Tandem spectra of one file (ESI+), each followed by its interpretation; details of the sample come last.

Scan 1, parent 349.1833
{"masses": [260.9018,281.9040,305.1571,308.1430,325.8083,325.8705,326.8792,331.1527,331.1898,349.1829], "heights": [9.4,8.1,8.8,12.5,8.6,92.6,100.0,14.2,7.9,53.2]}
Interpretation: Ion formula probably C14H30NaO8+. Much of the strong signal is not assigned to this ion. Energy setting: 35.

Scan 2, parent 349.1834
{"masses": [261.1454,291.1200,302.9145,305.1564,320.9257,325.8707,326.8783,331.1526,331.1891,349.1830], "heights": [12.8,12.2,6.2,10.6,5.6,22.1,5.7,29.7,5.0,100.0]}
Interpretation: Ion formula probably C14H30NaO8+. Energy setting: 35.

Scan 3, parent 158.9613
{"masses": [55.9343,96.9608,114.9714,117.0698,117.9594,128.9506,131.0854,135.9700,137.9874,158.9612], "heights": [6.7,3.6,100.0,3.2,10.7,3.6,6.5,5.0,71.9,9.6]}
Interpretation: Reads as inorganic or metal-containing ion. (p = 0.80). Energy setting: 35.

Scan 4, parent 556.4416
{"masses": [371.2273,372.2301,539.4145], "heights": [100.0,9.7,7.9], "assignment": ["C16H35O9+","","C28H59O9+ (NH3 lost)"]}
Interpretation: Tentatively Octaethylene glycol monododecyl ether, CCCCCCCCCCCCOCCOCCOCCOCCOCCOCCOCCOCCO or a related isomer (C28H58O9, [M+NH4]+). (p = 0.69). Energy setting: 35.
Chance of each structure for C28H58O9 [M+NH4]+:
  Octaethylene glycol monododecyl ether, CCCCCCCCCCCCOCCOCCOCCOCCOCCOCCOCCOCCO 0.69
  other 0.31

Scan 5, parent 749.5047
{"masses": [247.2049,291.2312,309.1901,335.2573,353.2162,623.3634,625.5159,626.5196,661.4518,705.4782], "heights": [13.9,53.7,9.1,24.5,8.8,21.4,100.0,19.9,14.1,24.2], "assignment": ["C17H27O+","C19H31O2+","C14H29O7+","C21H35O3+","C16H33O8+","C30H55O13+","","","C35H65O11+ (C4H8O2 lost)","C37H69O12+ (C2H4O lost)"]}
Interpretation: Likely formula C39H72O13 ([M+H]+, ion C39H73O13+). (p = 0.72). Energy setting: 35.

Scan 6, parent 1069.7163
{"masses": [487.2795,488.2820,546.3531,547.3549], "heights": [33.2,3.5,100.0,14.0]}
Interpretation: The ion is C52H108N2NaO14P2+. Much of the strong signal is not assigned to this ion. Energy setting: 35.

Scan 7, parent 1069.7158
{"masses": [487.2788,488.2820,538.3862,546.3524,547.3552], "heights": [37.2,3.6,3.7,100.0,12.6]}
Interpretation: The ion is C52H108N2NaO14P2+. Much of the strong signal is not assigned to this ion. Energy setting: 35.

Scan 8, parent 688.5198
{"masses": [257.2472,301.2733,309.1902,503.3060,506.3599,627.4668,671.4931,672.4967], "heights": [7.3,8.2,3.3,16.5,8.1,4.1,100.0,12.3], "assignment": ["C16H33O2+","C18H37O3+","","C22H47O12+","","C32H67O11+ (C2H7NO lost)","C34H71O12+ (NH3 lost)",""]}
Interpretation: Likely formula C34H70O12 ([M+NH4]+, ion C34H74NO12+). (p = 0.78). Energy setting: 35.
Chance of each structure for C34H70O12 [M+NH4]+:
  CCCCCCCCCCCCOCCOCCOCCOCCOCCOCCOCCOCCOCCOCCOCCO 0.49
  other 0.51

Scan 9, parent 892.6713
{"masses": [291.2294,335.2556,417.3704,623.3618,661.4505,705.4771,749.5030,750.5061,875.6442,876.6473], "heights": [10.3,5.8,30.9,11.0,6.0,8.2,100.0,13.1,51.5,9.0], "assignment": ["","","","","C35H65O11+","C37H69O12+","C39H73O13+","","C48H91O13+ (NH3 lost)",""]}
Interpretation: Ion formula probably C48H94NO13+. (p = 0.72). Energy setting: 35.

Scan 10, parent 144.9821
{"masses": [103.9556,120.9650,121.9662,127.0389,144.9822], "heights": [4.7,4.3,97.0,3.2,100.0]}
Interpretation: Reads as inorganic or metal-containing ion. This scan alone may not settle the call. (p = 0.73). Energy setting: 35.

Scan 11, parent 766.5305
{"masses": [291.2317,309.1903,335.2579,623.3633,624.5052,625.5114,705.4762,707.5101,749.5040,750.5077], "heights": [21.8,4.3,10.7,7.1,17.6,14.8,5.0,7.2,100.0,17.2], "assignment": ["C19H31O2+","C14H29O7+","C21H35O3+","C30H55O13+","C33H70NO9+","","","","C39H73O13+ (NH3 lost)",""]}
Interpretation: Likely formula C39H72O13 ([M+NH4]+, ion C39H76NO13+). (p = 0.77). Energy setting: 35.
Chance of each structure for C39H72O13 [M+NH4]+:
  CCCCCCCCCc1ccc(OCCOCCOCCOCCOCCOCCOCCOCCOCCOCCOCCOCCO)cc1 0.48
  CCCCC(CCCC)c1ccc(OCCOCCOCCOCCOCCOCCOCCOCCOCCOCCOCCOCCO)cc1 0.06
  CCCCCCC(C)(C)c1ccc(OCCOCCOCCOCCOCCOCCOCCOCCOCCOCCOCCOCCO)cc1 0.04
  other 0.42

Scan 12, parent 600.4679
{"masses": [313.2729,314.2763,327.2004,371.2271,415.2530,416.2564,583.4404], "heights": [10.1,3.2,3.0,3.6,100.0,8.8,12.3], "assignment": ["C19H37O3+","","","","C18H39O10+","","C30H63O10+ (NH3 lost)"]}
Interpretation: Tentatively Polidocanol, CCCCCCCCCCCCOCCOCCOCCOCCOCCOCCOCCOCCOCCO or a related isomer (C30H62O10, [M+NH4]+). Class: Organooxygen compounds. (p = 0.62). Energy setting: 35.
Chance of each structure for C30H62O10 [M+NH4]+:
  Polidocanol, CCCCCCCCCCCCOCCOCCOCCOCCOCCOCCOCCOCCOCCO 0.30
  CCCCCCCCCCC(C)OCCOCCOCCOCCOCCOCCOCCOCCOCCO (in silico) 0.06
  other 0.64

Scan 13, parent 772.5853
{"masses": [648.5688,649.5165], "heights": [4.1,100.0], "assignment": ["C37H79NO5P+","C36H74O7P+"]}
Interpretation: Ion formula probably C43H83NO8P+. (p = 0.67). Energy setting: 35.

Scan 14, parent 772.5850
{"masses": [648.5690,649.5164], "heights": [4.4,100.0], "assignment": ["C37H79NO5P+","C36H74O7P+"]}
Interpretation: Ion formula probably C43H83NO8P+. (p = 0.67). Energy setting: 35.

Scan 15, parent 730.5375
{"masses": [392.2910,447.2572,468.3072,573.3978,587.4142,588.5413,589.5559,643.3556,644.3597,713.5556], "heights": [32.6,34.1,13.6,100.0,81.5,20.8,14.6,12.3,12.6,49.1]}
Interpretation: Ion formula probably C40H77NO8P+. Energy setting: 35.

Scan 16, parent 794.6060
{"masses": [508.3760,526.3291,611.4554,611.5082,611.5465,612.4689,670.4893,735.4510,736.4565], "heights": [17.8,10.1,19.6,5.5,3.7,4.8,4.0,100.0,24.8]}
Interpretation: Ion formula probably C46H85NO7P+. Much of the strong signal is not assigned to this ion. Energy setting: 35.

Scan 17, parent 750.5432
{"masses": [361.2739,364.2612,387.2895,390.2767,391.2801,625.5159,626.5198,626.5840,732.5331,750.5414], "heights": [30.1,22.6,16.7,94.2,11.7,80.8,100.0,15.1,12.0,27.9], "assignment": ["C23H37O3+","C18H39NO4P+","C25H39O3+","C20H41NO4P+","","","","","C43H75NO6P+ (H2O lost)","C43H77NO7P+ precursor"]}
Interpretation: Likely the lipid PE O-38:6 (C43H76NO7P, [M+H]+). (p = 0.87). Energy setting: 35.

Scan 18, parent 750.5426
{"masses": [361.2735,364.2609,387.2891,390.2764,609.5236,625.5158,626.5206,626.5831,627.5872,732.5323], "heights": [14.8,72.9,55.0,44.0,18.2,13.4,19.2,100.0,21.5,13.3], "assignment": ["C23H37O3+","C18H39NO4P+","C25H39O3+","C20H41NO4P+","C41H69O3+","","","","","C43H75NO6P+ (H2O lost)"]}
Interpretation: The ion is C43H77NO7P+. Class: Glycerophospholipids. (p = 0.97). Energy setting: 35.

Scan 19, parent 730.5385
{"masses": [463.2224,573.3994,585.5241,587.4153,607.5072,631.5059,632.5095,633.5152,643.3562,713.5554], "heights": [6.1,11.5,18.8,9.1,100.0,17.7,36.3,6.4,4.9,5.9], "assignment": ["","","C39H69O3+","","C34H72O6P+","C36H72O6P+ (C4H5NO2 lost)","","","",""]}
Interpretation: Ion formula probably C40H77NO8P+. (p = 0.57). Energy setting: 35.

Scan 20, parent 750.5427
{"masses": [361.2731,364.2602,387.2889,390.2762,391.2798,478.3287,504.3443,577.5186,622.9329,732.5325], "heights": [36.6,16.4,13.4,100.0,13.3,15.5,16.9,14.3,24.5,12.1], "assignment": ["C23H37O3+","C18H39NO4P+","C25H39O3+","C20H41NO4P+","","C24H49NO6P+","C26H51NO6P+","C37H69O4+","","C43H75NO6P+ (H2O lost)"]}
Interpretation: Likely formula C43H76NO7P ([M+H]+, ion C43H77NO7P+). (p = 0.93). Energy setting: 35.

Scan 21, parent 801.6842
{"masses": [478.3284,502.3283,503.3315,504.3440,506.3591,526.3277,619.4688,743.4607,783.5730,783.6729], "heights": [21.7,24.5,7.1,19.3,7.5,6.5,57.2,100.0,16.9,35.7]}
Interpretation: Ion formula probably C46H94N2O6P+. Much of the strong signal is not assigned to this ion. Energy setting: 35.

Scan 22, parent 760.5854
{"masses": [478.3281,496.3405,504.3451,637.4803], "heights": [3.1,9.6,5.5,100.0], "assignment": ["","C24H51NO7P+","C26H51NO6P+","C34H70O8P+"]}
Interpretation: Ion formula probably C42H83NO8P+. (p = 0.68). Energy setting: 35.

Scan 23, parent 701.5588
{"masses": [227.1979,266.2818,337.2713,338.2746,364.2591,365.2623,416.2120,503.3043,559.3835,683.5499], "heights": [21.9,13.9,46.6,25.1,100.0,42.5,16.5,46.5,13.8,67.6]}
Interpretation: Ion formula probably C39H78N2O6P+. Energy setting: 35.

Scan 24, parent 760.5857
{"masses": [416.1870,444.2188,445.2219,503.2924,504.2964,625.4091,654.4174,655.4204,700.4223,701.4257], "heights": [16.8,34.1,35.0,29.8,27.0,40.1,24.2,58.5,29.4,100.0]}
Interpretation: Ion formula probably C42H83NO8P+. Much of the strong signal is not assigned to this ion. Energy setting: 35.

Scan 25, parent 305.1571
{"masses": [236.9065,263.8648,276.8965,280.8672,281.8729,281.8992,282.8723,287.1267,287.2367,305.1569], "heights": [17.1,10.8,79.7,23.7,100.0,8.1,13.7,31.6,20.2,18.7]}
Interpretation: Ion formula probably C12H26NaO7+. Much of the strong signal is not assigned to this ion. Energy setting: 35.

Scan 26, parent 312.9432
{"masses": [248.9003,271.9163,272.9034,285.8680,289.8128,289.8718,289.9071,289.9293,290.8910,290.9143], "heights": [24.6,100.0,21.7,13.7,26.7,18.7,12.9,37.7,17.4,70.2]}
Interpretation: Reads as inorganic or metal-containing ion. (p = 0.80). Energy setting: 35.

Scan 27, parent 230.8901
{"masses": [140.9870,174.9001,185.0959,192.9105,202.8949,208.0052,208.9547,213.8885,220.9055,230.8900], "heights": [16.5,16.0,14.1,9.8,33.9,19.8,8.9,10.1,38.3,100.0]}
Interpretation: Ion formula probably C4HBrNaO5+. Energy setting: 35.

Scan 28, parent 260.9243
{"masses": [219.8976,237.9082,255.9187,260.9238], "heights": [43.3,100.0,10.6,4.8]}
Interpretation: Reads as inorganic or metal-containing ion. (p = 0.80). Energy setting: 35.

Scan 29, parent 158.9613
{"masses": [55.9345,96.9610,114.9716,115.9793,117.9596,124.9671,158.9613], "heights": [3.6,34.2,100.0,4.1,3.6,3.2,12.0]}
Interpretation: Reads as inorganic or metal-containing ion. (p = 0.80). Energy setting: 35.

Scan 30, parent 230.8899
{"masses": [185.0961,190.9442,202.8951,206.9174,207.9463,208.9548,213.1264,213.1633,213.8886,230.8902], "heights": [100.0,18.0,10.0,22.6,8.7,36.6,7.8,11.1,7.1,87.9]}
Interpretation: Reads as inorganic or metal-containing ion. (p = 0.80). Energy setting: 35.

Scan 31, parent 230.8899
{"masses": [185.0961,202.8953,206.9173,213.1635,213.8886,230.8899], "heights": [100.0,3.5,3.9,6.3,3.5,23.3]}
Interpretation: Reads as inorganic or metal-containing ion. (p = 0.80). Energy setting: 35.
